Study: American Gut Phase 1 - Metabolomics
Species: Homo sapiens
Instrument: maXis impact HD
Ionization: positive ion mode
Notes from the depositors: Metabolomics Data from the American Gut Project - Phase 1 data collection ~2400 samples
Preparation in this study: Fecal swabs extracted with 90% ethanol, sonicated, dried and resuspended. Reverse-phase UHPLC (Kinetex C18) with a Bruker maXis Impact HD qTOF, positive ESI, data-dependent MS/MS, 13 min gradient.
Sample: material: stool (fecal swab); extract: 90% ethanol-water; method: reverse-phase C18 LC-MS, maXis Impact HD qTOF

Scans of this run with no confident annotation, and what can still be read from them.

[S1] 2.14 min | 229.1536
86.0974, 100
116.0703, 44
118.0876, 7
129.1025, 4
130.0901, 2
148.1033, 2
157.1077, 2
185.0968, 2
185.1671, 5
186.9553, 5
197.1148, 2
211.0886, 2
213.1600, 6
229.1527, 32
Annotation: Ion C11H21N2O3+, likely [M+H]+ of C11H20N2O3; structure open.

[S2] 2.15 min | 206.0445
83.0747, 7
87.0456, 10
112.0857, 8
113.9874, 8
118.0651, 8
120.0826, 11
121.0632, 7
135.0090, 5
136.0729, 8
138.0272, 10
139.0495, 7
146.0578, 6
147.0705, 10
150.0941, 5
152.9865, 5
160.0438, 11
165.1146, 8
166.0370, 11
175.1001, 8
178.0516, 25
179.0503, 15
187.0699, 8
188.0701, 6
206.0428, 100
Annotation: Ion formula C10H8NO4+; adduct and structure open. This scan alone may not settle the call.

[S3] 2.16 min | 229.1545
84.0826, 2
86.0976, 76
87.0990, 3
106.0759, 3
116.0712, 100 [C5H10NO2+]
122.0599, 4
139.0813, 3
147.8196, 3
147.8911, 2
148.0526, 2
153.0659, 4
157.1328, 4
159.0309, 2
159.0891, 3
159.9687, 4
162.1030, 3
167.0507, 3
172.1072, 4
185.1594, 4
189.0703, 2
197.0176, 3
205.1214, 9
210.0722, 6
212.0409, 4
212.1352, 2
229.1569, 42
Annotation: Ion C11H21N2O3+, likely [M+H]+ of C11H20N2O3; structure open. Class: Carboxylic acids and derivatives. This scan alone may not settle the call.
Possible structures for C11H20N2O3 [M+H]+ (probability): H-Ile-Pro-OH, CCC(C)C(N)C(=O)N1CCCC1C(=O)O 0.08 | Leucylproline, CC(C)CC(N)C(=O)N1CCCC1C(=O)O 0.05 | not listed 0.87

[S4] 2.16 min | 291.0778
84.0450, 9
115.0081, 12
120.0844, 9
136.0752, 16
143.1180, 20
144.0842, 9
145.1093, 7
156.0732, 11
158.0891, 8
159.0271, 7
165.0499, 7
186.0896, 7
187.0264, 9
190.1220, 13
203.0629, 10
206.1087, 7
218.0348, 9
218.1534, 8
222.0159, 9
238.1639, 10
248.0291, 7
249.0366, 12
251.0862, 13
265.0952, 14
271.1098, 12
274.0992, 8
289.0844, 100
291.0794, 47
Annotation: Fragments with one fitting formula: 143.1180 C7H15N2O+, 84.0450 C4H6NO+.

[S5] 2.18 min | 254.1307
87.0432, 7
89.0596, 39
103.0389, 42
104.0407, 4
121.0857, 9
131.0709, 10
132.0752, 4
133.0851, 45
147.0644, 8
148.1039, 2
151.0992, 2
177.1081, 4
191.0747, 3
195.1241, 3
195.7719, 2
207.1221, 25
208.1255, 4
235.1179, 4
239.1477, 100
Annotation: Unknown.

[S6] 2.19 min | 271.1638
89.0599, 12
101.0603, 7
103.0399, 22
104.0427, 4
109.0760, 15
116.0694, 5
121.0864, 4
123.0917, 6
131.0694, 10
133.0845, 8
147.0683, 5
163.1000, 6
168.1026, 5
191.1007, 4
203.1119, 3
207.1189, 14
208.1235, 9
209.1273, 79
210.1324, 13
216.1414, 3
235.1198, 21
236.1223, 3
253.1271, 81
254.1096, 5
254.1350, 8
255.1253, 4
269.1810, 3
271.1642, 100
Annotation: Fragments with one fitting formula: 123.0917 C7H11N2+, 116.0694 C5H10NO2+, 109.0760 C6H9N2+, 101.0603 C5H9O2+, 89.0599 C4H9O2+.

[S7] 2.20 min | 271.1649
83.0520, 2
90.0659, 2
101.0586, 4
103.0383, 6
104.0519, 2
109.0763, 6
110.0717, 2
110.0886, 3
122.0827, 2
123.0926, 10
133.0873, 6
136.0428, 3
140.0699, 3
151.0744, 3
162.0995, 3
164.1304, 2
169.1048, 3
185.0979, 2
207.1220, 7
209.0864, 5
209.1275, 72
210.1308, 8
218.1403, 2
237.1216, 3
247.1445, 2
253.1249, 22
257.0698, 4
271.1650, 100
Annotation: Fragments with one fitting formula: 109.0763 C6H9N2+, 103.0383 C4H7O3+.

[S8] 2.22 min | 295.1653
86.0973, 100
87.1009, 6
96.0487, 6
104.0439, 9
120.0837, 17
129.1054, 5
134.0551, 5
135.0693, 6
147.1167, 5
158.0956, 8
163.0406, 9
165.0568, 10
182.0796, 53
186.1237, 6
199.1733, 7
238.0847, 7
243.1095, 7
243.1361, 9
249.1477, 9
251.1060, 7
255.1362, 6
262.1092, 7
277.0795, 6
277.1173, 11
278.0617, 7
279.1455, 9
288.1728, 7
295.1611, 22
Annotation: Ion formula C15H23N2O4+; adduct and structure open. This scan alone may not settle the call.

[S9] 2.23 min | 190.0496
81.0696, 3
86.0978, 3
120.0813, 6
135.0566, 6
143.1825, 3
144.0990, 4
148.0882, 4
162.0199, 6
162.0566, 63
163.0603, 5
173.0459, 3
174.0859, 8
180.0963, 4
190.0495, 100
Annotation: Ion formula C10H8NO3+; adduct and structure open. This scan alone may not settle the call.

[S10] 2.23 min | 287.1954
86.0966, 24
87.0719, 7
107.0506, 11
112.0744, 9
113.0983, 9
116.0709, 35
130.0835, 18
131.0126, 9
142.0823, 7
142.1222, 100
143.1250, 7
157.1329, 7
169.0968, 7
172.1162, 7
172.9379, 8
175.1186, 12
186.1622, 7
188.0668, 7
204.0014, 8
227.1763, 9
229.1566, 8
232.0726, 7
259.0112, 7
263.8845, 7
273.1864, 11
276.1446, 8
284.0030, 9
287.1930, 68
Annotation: Fragments with one fitting formula: 116.0709 C5H10NO2+, 86.0966 C5H12N+. Tentative formulas, best first: C14H27N2O4+ 0.25.

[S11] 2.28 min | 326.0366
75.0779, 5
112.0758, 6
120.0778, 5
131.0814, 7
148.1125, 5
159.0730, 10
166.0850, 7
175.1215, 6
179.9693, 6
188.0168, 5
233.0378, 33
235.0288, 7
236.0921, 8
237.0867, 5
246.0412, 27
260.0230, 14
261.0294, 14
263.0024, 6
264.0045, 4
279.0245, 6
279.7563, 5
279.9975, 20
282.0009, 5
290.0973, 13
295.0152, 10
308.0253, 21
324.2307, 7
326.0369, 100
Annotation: [M+H]+ of C11H11N5O3S2, probably Urothion, CSc1c(C(O)CO)sc2nc3nc(N)[nH]c(=O)c3nc12.

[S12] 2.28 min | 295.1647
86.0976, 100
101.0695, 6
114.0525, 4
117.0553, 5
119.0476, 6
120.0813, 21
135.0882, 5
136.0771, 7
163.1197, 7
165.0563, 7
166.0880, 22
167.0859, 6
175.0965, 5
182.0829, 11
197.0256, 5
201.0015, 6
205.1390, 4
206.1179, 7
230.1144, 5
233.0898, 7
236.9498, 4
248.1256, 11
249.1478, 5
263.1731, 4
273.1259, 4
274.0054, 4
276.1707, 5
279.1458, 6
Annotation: Ion formula C15H23N2O4+; adduct and structure open.

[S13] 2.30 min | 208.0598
110.0713, 2
116.0484, 4
144.0443, 6 [C9H6NO+ (loss of CH2O2 + H2O)]
148.0372, 2
162.0543, 100 [C9H8NO2+ (loss of CH2O2)]
163.0578, 16
190.0483, 13 [C10H8NO3+ (loss of H2O)]
191.0524, 6
208.0586, 18 [C10H10NO4+ precursor]
Annotation: Ion C10H10NO4+, likely [M+H]+ of C10H9NO4; structure open. This scan alone may not settle the call.
Possible structures for C10H9NO4 [M+H]+ (probability): 2-(6-hydroxy-2-oxo-1,3-dihydroindol-3-yl)acetic acid, O=C(O)CC1C(=O)Nc2cc(O)ccc21 0.15 | 2-(5-hydroxy-2-oxo-1,3-dihydroindol-3-yl)acetic acid, O=C(O)CC1C(=O)Nc2ccc(O)cc21 (in silico) 0.06 | not listed 0.79

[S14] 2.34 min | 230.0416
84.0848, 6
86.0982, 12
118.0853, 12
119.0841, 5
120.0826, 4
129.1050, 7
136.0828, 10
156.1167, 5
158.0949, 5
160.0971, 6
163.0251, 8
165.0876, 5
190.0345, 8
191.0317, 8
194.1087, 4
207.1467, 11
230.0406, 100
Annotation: Ion formula probably C10H9NNaO4+. Another ion of the same compound would help confirm this.

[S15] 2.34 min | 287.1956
99.0948, 4
120.0608, 3
121.0762, 3
124.1141, 4
125.1123, 5
130.0835, 4
134.0894, 4
135.0898, 6
142.0959, 3
142.1222, 100 [C8H16NO+]
143.1241, 10
159.0194, 3
163.0346, 3
166.0053, 3
175.1226, 5 [C11H15N2+]
179.1174, 4
193.1078, 3
196.1363, 3
202.0114, 3
220.0277, 3
240.0562, 3
241.0721, 3
243.1308, 7
248.1693, 3
250.1442, 3
282.0304, 12
285.1759, 13
287.1945, 49 [C14H27N2O4+ precursor]
Annotation: Ion C14H27N2O4+, likely [M+H]+ of C14H26N2O4; structure open.

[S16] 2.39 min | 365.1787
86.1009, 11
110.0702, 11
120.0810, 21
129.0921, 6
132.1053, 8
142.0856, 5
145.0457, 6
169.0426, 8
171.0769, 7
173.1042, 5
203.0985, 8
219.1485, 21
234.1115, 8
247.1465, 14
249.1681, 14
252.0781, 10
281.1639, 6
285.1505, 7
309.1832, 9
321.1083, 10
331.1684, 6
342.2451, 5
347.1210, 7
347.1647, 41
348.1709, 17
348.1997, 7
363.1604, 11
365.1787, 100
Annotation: Fragments with one fitting formula: 120.0810 C8H10N+, 110.0702 C5H8N3+.

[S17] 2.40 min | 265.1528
84.0531, 2
87.0790, 3
104.0529, 3
118.0858, 10 [C5H12NO2+]
120.0805, 100 [C8H10N+]
121.0845, 6
122.0706, 5
129.1028, 4 [C6H13N2O+]
202.1259, 2
219.1456, 4
263.1407, 5
265.1537, 32 [C14H21N2O3+ precursor]
Annotation: Ion C14H21N2O3+, likely [M+H]+ of C14H20N2O3; structure open. This scan alone may not settle the call.

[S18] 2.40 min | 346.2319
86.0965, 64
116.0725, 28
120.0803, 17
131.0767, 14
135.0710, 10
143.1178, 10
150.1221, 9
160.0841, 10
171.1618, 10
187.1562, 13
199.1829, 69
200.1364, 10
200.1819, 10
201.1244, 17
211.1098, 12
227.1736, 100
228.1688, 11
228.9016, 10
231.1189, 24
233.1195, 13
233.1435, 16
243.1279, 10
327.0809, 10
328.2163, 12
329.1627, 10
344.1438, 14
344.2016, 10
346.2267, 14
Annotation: Fragments with one fitting formula: 143.1178 C7H15N2O+, 120.0803 C8H10N+, 86.0965 C5H12N+.

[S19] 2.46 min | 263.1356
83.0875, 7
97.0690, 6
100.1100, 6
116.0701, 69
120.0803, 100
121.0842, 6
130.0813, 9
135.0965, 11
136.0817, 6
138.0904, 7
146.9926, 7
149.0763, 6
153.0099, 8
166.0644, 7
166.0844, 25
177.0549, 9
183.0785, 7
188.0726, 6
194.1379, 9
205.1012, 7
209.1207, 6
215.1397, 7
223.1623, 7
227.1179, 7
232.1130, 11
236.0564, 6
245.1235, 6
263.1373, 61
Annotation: Fragments with one fitting formula: 120.0803 C8H10N+, 116.0701 C5H10NO2+.
